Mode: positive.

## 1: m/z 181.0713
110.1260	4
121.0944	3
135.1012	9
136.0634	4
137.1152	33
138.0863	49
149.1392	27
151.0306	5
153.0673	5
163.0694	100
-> Best ion formula, uncertain: C7H9N4O2+. This scan alone may not settle the call. Some main peaks are unassigned, so the spectrum may be mixed. Observed at 518 s.

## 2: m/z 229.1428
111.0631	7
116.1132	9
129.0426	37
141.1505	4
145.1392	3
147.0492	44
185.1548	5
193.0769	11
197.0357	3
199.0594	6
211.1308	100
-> Best ion formula, uncertain: C12H21O4+. This scan alone may not settle the call. Confidence 0.62. Observed at 518 s.
Annotated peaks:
- 185.1548: C11H21O2+
- 211.1308: C12H19O3+

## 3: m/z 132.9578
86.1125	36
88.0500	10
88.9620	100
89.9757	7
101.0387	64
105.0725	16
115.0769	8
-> Reads as inorganic or metal-containing ion. This scan alone may not settle the call. Confidence 0.63. Observed at 518 s.

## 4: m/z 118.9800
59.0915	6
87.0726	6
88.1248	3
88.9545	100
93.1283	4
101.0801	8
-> Reads as inorganic or metal-containing ion. This scan alone may not settle the call. Confidence 0.78. Observed at 518 s.

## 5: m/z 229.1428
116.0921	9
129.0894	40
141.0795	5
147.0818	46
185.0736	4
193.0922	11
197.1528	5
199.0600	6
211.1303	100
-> Best ion formula, uncertain: C12H21O4+. This scan alone may not settle the call. Observed at 519 s.

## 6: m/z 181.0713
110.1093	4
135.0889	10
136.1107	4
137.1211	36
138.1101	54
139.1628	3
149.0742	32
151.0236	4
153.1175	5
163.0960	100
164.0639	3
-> Ion formula C7H9N4O2+; adduct and structure open. This scan alone may not settle the call. Some main peaks are unassigned, so the spectrum may be mixed. Observed at 520 s.

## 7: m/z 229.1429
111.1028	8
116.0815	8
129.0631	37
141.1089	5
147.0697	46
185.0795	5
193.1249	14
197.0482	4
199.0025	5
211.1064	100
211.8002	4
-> Best ion formula, uncertain: C12H21O4+. This scan alone may not settle the call. Some main peaks are unassigned, so the spectrum may be mixed. Observed at 520 s.

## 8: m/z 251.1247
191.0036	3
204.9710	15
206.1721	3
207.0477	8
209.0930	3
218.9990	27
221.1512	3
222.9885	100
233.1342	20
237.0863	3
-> Best ion formula, uncertain: C12H20NaO4+. Another ion of the same compound would help confirm this. Some main peaks are unassigned, so the spectrum may be mixed. Observed at 520 s.

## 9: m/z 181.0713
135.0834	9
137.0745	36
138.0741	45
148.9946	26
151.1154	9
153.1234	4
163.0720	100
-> Best ion formula, uncertain: C7H9N4O2+. This scan alone may not settle the call. Some main peaks are unassigned, so the spectrum may be mixed. Observed at 521 s.

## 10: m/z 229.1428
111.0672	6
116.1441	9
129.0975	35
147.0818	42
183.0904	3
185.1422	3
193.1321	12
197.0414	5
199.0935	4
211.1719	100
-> Best ion formula, uncertain: C12H21O4+. This scan alone may not settle the call. Some main peaks are unassigned, so the spectrum may be mixed. Observed at 521 s.

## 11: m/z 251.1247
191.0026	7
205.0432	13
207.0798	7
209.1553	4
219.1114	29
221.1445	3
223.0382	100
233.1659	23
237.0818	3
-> Ion formula C12H20NaO4+; adduct and structure open. Another ion of the same compound would help confirm this. Some main peaks are unassigned, so the spectrum may be mixed. Observed at 521 s.

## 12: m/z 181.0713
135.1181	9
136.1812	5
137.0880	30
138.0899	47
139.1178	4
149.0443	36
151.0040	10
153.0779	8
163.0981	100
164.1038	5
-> Best ion formula, uncertain: C7H9N4O2+. This scan alone may not settle the call. Some main peaks are unassigned, so the spectrum may be mixed. Observed at 522 s.

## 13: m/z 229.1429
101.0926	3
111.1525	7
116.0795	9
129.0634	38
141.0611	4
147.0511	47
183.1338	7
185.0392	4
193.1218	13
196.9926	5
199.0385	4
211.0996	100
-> Best ion formula, uncertain: C12H21O4+. This scan alone may not settle the call. Some main peaks are unassigned, so the spectrum may be mixed. Observed at 523 s.

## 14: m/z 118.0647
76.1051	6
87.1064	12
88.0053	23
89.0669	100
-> Best ion formula, uncertain: C8H8N+. This scan alone may not settle the call. Some main peaks are unassigned, so the spectrum may be mixed. Observed at 529 s.

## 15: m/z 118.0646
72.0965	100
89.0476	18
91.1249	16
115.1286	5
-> Best ion formula, uncertain: C8H8N+. This scan alone may not settle the call. Some main peaks are unassigned, so the spectrum may be mixed. Observed at 532 s.

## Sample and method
Sample origin: Homo sapiens
Instrument: LTQ Orbitrap Velos (Thermo Scientific)
Preparation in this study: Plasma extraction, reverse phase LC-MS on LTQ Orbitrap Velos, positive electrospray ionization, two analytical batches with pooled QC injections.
Material: maternal plasma
Dataset: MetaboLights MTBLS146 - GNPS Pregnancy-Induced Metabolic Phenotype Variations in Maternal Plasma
